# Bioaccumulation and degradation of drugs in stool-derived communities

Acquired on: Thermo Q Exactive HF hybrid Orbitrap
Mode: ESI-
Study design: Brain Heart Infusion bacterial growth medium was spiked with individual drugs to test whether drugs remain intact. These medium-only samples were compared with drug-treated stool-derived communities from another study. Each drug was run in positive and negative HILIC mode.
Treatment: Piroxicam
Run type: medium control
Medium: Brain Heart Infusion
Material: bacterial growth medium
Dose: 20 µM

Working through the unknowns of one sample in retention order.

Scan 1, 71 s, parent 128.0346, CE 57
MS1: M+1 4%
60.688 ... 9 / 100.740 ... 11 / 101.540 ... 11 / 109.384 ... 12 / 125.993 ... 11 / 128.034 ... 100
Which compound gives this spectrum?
Ion formula probably C5H6NO3-. This scan alone may not settle the call.

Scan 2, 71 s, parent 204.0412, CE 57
55.018 ... 6 C3H3O- (C6H3N3O2 lost) / 72.008 ... 44 C2H2NO2- (C7H4N2O lost) / 73.028 ... 4 / 79.956 ... 9 / 112.039 ... 5 / 112.968 ... 3 / 118.040 ... 46 C6H4N3- (C3H2O3 lost) / 128.034 ... 10 / 140.034 ... 9 / 160.051 ... 100 C8H6N3O- (CO2 lost) / 204.041 ... 5 precursor
Identity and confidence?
Likely formula C9H7N3O3 ([M-H]-, ion C9H6N3O3-). The spectrum may be mixed.

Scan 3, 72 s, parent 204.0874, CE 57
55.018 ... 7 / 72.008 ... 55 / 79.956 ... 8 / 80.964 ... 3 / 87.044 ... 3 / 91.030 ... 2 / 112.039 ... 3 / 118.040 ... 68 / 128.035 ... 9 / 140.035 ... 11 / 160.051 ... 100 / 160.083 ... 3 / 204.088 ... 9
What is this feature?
Ion formula C8H14NO5-; adduct and structure open. Much of the strong signal is not assigned to this ion. The spectrum may be mixed.

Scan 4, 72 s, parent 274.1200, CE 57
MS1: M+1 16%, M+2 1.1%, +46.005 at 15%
61.934 ... 3 / 71.024 ... 3 C2H3N2O- / 71.924 ... 4 / 110.011 ... 6 / 111.019 ... 12 C4H3N2O2- (C10H13NO lost) / 112.028 ... 3 / 124.027 ... 36 / 158.060 ... 6 C10H8NO- (C4H8N2O2 lost) / 159.162 ... 3 / 160.075 ... 3 C10H10NO- (C4H6N2O2 lost) / 183.064 ... 4 / 203.082 ... 41 C11H11N2O2- (C3H5NO lost) / 215.082 ... 24 C12H11N2O2- (C2H5NO lost) / 231.113 ... 5 C13H15N2O2- (HNCO lost) / 256.110 ... 4 / 257.092 ... 4 C14H13N2O3- (NH3 lost) / 274.120 ... 100 precursor
Identity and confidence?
[M-H]- of C14H17N3O3; probably Cyclo(S-Phe-S-Gln), NC(=O)CCC1NC(=O)C(Cc2ccccc2)NC1=O or a near isomer. Class: Carboxylic acids and derivatives.
Candidates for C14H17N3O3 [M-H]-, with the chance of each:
  Cyclo(S-Phe-S-Gln), NC(=O)CCC1NC(=O)C(Cc2ccccc2)NC1=O, p=71%
  other, p=29%

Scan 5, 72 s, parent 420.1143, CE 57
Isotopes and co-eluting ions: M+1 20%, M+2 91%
78.918 ... 100 Br- / 149.032 ... 13 / 196.844 ... 14 / 258.945 ... 14 / 319.855 ... 13 / 340.187 ... 24 C17H22N7O- (HBr lost)
Identity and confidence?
Ion formula probably C17H23BrN7O-. This scan alone may not settle the call.

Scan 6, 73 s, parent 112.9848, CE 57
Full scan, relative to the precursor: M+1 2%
68.995 ... 100 CF3- (CO2 lost) / 112.984 ... 4 precursor
What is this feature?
Likely Trifluoroacetic acid, O=C(O)C(F)(F)F (C2HF3O2, [M-H]-). Class: Carboxylic acids and derivatives. This scan alone may not settle the call.
Candidates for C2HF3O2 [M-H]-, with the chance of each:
  Trifluoroacetic acid, O=C(O)C(F)(F)F, p=78%
  other, p=22%

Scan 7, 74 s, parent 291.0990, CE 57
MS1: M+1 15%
56.054 ... 4 / 78.918 ... 7 / 81.876 ... 4 / 88.040 ... 20 C3H6NO2- / 105.049 ... 3 / 109.983 ... 3 / 116.049 ... 11 C8H6N- (C6H9NO5 lost) / 116.995 ... 5 C2HN2O4- (C12H14O lost) / 130.065 ... 8 C9H8N- (C5H7NO5 lost) / 131.036 ... 14 / 132.044 ... 8 C8H6NO- (C6H9NO4 lost) / 132.080 ... 12 C9H10N- (C5H5NO5 lost) / 144.045 ... 6 C9H6NO- (C5H9NO4 lost) / 185.108 ... 5 C12H13N2- (C2H2O5 lost) / 203.119 ... 29 C12H15N2O- (C2O4 lost) / 247.108 ... 46 C13H15N2O3- (CO2 lost) / 291.099 ... 100 precursor
Best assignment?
Ion formula probably C14H15N2O5-.

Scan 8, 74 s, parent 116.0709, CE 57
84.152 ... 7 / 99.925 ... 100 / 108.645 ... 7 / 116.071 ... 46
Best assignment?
Ion formula C5H10NO2-; adduct and structure open. This scan alone may not settle the call. The spectrum may be mixed.

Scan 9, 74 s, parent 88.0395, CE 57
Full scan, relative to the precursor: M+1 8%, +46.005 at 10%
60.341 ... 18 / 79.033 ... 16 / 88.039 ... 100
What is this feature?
Ion formula probably C3H6NO2-. May be an in-source fragment.

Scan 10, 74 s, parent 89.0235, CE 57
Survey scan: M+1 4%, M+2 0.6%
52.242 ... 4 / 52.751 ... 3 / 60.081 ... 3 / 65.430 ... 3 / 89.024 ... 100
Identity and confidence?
Ion formula C3H5O3-; adduct and structure open. This scan alone may not settle the call.

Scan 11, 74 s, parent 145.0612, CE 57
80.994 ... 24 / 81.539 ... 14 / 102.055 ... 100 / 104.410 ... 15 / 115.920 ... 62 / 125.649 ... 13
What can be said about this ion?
Ion formula C5H9N2O3-; adduct and structure open. This scan alone may not settle the call. Much of the strong signal is not assigned to this ion. The spectrum may be mixed.

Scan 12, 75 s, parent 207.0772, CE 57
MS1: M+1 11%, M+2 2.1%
72.008 ... 8 C2H2NO2- (C8H9NO lost) / 78.918 ... 9 / 79.956 ... 3 / 80.916 ... 17 / 80.964 ... 18 / 97.873 ... 2 / 142.918 ... 2 / 147.045 ... 28 C9H7O2- (*C(Cc1ccccc1)C(=O)O) / 164.071 ... 100 C9H10NO2- (HNCO lost)
Identity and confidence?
Likely N-carbamoylphenylalanine, NC(=O)NC(Cc1ccccc1)C(=O)O (C10H12N2O3, [M-H]-). Class: Carboxylic acids and derivatives.
Candidates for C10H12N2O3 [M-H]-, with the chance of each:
  N-carbamoylphenylalanine, NC(=O)NC(Cc1ccccc1)C(=O)O, p=77%
  other, p=23%

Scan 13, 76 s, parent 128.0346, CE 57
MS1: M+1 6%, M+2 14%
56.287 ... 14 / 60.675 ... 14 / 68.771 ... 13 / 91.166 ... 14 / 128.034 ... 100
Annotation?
Ion formula probably C5H6NO3-. This scan alone may not settle the call.

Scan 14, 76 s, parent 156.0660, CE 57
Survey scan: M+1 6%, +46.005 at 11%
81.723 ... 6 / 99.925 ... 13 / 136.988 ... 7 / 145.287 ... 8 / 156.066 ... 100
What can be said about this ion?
Ion formula probably C7H10NO3-. This scan alone may not settle the call.

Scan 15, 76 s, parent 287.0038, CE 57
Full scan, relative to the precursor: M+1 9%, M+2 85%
54.720 ... 5 / 72.292 ... 5 / 78.918 ... 100 Br- / 85.630 ... 5 / 134.781 ... 6 / 160.283 ... 5 / 197.726 ... 6 / 202.504 ... 6
Identity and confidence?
Tentatively Propallylonal, C=C(Br)CC1(C(C)C)C(=O)NC(=O)NC1=O (C10H13BrN2O3, [M-H]-). This scan alone may not settle the call.
Candidates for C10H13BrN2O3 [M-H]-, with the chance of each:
  Propallylonal, C=C(Br)CC1(C(C)C)C(=O)NC(=O)NC1=O, p=61%
  other, p=39%

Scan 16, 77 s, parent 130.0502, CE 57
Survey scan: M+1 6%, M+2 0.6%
88.040 ... 100 C3H6NO2- (C2H2O lost) / 130.050 ... 6 precursor
Which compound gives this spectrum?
Ion formula C5H8NO3-; adduct and structure open. This scan alone may not settle the call.
Candidates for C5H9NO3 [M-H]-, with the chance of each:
  N-acetylalanine, CC(=O)NC(C)C(=O)O, p=20%
  N-Acetyl-beta-alanine, CC(=O)NCCC(=O)O, p=3%
  other, p=77%

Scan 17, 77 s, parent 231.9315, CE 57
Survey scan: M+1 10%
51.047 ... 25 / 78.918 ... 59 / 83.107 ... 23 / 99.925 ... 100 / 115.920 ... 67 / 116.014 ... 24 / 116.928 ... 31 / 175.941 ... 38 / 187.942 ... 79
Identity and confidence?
Likely inorganic or metal-containing ion. This scan alone may not settle the call.

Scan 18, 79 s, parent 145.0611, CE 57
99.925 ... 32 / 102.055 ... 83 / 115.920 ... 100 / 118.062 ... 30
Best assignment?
Likely formula C5H10N2O3 ([M-H]-, ion C5H9N2O3-). Much of the strong signal is not assigned to this ion. The spectrum may be mixed.

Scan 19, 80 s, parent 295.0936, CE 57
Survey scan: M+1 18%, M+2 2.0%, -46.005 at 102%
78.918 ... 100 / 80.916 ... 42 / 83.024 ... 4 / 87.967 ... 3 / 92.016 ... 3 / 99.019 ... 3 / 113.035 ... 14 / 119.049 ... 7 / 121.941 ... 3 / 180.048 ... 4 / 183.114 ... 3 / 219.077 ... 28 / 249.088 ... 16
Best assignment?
Ion formula probably C13H15N2O6-. Much of the strong signal is not assigned to this ion.

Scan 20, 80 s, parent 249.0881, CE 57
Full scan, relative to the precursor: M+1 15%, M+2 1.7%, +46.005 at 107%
78.918 ... 39 / 81.992 ... 3 / 83.024 ... 4 C3H3N2O- (C9H10O3 lost) / 84.008 ... 5 C3H2NO2- (C9H11NO2 lost) / 85.040 ... 5 C3H5N2O- (C9H8O3 lost) / 99.019 ... 17 C3H3N2O2- (C9H10O2 lost) / 110.011 ... 6 / 111.019 ... 12 C4H3N2O2- (C8H10O2 lost) / 113.035 ... 50 C4H5N2O2- (C8H8O2 lost) / 119.049 ... 29 C8H7O- (C4H6N2O3 lost) / 143.046 ... 3 / 159.055 ... 4 C9H7N2O- (C3H6O3 lost) / 169.886 ... 3 / 219.077 ... 100 C11H11N2O3- (CH2O lost) / 249.088 ... 6 precursor
What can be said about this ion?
[M-H]- of C12H14N2O4; probably Cyclo-(D-seryl-tyrosyl), O=C1NC(Cc2ccc(O)cc2)C(=O)NC1CO or a near isomer. Class: Carboxylic acids and derivatives.
Candidates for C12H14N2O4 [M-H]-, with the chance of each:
  Cyclo-(D-seryl-tyrosyl), O=C1NC(Cc2ccc(O)cc2)C(=O)NC1CO, p=75%
  other, p=25%

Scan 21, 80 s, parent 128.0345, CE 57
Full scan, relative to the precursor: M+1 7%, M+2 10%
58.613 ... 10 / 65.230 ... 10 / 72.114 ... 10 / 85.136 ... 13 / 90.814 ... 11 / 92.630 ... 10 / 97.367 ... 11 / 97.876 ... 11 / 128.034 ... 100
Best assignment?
Ion formula C5H6NO3-; adduct and structure open. This scan alone may not settle the call.

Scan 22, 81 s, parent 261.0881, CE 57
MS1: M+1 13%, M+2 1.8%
70.029 ... 41 C3H4NO- (C10H9NO3 lost) / 80.964 ... 2 / 89.073 ... 2 / 92.100 ... 2 / 98.024 ... 11 C4H4NO2- (C9H9NO2 lost) / 111.019 ... 2 C4H3N2O2- (C9H10O2 lost) / 124.026 ... 3 / 125.035 ... 4 C5H5N2O2- (C8H8O2 lost) / 126.043 ... 6 / 139.089 ... 2 / 146.060 ... 50 C9H8NO- (C4H5NO3 lost) / 154.947 ... 2 / 217.098 ... 34 C12H13N2O2- (CO2 lost) / 225.089 ... 2 / 261.088 ... 100 precursor
Identity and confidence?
[M-H]- of C13H14N2O4; a weak lead is O=C(O)CC1NC(=O)C(Cc2ccccc2)NC1=O or something close to it.
Candidates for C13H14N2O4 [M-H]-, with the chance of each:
  O=C(O)CC1NC(=O)C(Cc2ccccc2)NC1=O, p=67%
  6-amino-3-benzyl-1,4-oxazocane-2,5,8-trione, NC1CC(=O)OC(=O)C(Cc2ccccc2)NC1=O, p=5%
  other, p=28%
